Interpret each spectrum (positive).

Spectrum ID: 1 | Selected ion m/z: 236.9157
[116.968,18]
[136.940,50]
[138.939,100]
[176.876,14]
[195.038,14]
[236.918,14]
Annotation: Likely inorganic or metal-containing ion. Retention 0.5 min.

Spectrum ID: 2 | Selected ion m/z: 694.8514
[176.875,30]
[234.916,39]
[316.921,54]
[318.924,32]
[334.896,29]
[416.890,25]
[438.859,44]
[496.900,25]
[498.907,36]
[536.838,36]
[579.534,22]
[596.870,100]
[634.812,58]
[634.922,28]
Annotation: Likely inorganic or metal-containing ion. This scan alone may not settle the call. Retention 0.5 min.

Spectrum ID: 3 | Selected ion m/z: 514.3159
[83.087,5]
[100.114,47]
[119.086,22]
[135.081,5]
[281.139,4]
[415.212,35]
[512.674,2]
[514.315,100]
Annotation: Fragments with one fitting formula: 135.081 C9H11O+, 119.086 C9H11+. Retention 0.7 min.

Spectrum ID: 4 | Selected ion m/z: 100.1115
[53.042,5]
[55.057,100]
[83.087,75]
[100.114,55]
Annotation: Ion formula probably C6H14N+. This scan alone may not settle the call. Retention 1.0 min.

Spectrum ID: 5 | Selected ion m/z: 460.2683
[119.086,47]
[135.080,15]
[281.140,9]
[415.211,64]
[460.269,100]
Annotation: Precursor loses C2H7N to 415.211. Ion formula probably C26H38NO6+. Retention 0.6 min.

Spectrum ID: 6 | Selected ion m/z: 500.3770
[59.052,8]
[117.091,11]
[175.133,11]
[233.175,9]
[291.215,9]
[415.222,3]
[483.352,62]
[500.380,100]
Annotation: Precursor loses NH3 to 483.352. [M+NH4]+ of C24H50O9; a weak lead is PPG (8), CC(O)COC(C)COC(C)COC(C)COC(C)COC(C)COC(C)COC(C)CO or something close to it. Retention 0.6 min.
Ranked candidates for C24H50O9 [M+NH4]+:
PPG (8), CC(O)COC(C)COC(C)COC(C)COC(C)COC(C)COC(C)COC(C)CO 0.19
CC(O)COC(C)COC(C)COC(C)COCC(C)OCC(C)OCC(C)OCC(C)O 0.07
OCCCOCCCOCCCOCCCOCCCOCCCOCCCOCCCO 0.06
something else 0.68

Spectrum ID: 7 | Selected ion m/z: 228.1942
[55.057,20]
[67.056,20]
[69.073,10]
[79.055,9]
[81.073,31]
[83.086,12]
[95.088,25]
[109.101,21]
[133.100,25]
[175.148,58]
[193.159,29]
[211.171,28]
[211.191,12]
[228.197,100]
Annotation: Precursor loses H2O + NH3 to 193.159. Fragments with one fitting formula: 109.101 C8H13+. Retention 0.6 min.

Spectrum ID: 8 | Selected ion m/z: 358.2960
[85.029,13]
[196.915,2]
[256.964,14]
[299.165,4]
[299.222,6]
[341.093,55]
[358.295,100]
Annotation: The ion is C20H40NO4+. Retention 0.9 min.

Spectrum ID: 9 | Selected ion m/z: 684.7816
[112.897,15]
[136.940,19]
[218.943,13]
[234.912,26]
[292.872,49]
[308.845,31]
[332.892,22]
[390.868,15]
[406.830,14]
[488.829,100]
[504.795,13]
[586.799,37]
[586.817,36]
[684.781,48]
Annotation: Likely inorganic or metal-containing ion. Retention 0.5 min.

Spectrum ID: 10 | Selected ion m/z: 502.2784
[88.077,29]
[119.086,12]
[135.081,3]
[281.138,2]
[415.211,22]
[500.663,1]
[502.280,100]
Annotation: Fragments with one fitting formula: 135.081 C9H11O+, 119.086 C9H11+. Retention 0.6 min.

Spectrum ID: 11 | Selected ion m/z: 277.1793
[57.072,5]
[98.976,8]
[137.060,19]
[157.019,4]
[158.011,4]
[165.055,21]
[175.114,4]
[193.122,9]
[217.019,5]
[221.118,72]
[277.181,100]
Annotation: Precursor loses C4H8 to 221.118. Ion formula probably C17H25O3+. Retention 0.8 min.

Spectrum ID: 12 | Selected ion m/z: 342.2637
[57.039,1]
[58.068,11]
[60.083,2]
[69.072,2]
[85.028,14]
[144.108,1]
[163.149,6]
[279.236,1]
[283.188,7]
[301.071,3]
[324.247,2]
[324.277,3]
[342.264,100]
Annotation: The ion is C19H36NO4+. Retention 0.6 min.

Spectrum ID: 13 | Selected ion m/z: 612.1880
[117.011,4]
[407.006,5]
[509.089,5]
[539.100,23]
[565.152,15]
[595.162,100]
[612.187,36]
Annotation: Precursor loses NH3 to 595.162. Tentative formulas, best first: C20H39NO18P+ (96% of fragment height). Retention 0.9 min.

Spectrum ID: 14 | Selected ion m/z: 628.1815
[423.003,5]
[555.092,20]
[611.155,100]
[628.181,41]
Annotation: Precursor loses NH3 to 611.155. Tentative formulas, best first: C32H32ClN3NaO7+ (100% of fragment height). Retention 0.6 min.

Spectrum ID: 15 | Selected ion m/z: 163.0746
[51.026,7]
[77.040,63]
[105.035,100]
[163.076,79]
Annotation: Ion formula probably C10H11O2+. Possibly formed in the source. Retention 1.0 min.

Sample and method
Organism: Mus musculus
Run details: time: 36 weeks of age; genotype: ob/+ heterozygote; material: sciatic nerve; treatment: high-fat diet (54% kcal lard); method: QTOF positive mode; strain: BTBR
Study: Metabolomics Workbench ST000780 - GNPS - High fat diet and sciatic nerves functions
